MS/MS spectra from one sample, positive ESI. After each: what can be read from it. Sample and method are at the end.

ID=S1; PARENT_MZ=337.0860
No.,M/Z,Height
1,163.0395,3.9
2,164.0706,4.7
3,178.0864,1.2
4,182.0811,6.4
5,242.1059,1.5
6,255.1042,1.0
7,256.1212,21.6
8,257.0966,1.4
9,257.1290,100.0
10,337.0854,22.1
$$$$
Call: Mass differences fit SO3 to 257.1290. Formula candidates: C15H17N2O5S+, score 0.88. If right, neutral C15H16N2O5S, [M+H]+. If C15H17N2O5S+: fragment formulas: 257.1290 C15H17N2O2+, 182.0811 C9H12NO3+, 164.0706 C9H10NO2+. RT 2.0 min. Energy setting: 30.

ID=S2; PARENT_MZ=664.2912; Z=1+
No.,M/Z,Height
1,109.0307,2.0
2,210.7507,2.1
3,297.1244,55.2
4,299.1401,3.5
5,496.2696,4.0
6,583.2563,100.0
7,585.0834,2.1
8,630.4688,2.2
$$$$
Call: Formula candidates: C32H46N3O10S+, score 0.24. RT 2.1 min. Energy setting: 30.

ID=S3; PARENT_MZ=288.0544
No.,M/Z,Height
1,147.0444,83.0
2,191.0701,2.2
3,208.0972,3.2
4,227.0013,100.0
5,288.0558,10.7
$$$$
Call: Best ion formula, uncertain: C11H14NO6S+. (p = 0.88). RT 2.1 min. Energy setting: 30.
Peaks:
- 147.0444 C9H7O2+
- 227.0013 C9H7O5S+ loss of C2H7NO
- 288.0558 C11H14NO6S+ precursor

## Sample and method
Source: Homo sapiens
Instrument: Thermo Q Exactive Plus Orbitrap
Sample: method: HILIC, positive mode; time: time point 16; material: jejunum lumen supernatant; factor: Time point 16
Study: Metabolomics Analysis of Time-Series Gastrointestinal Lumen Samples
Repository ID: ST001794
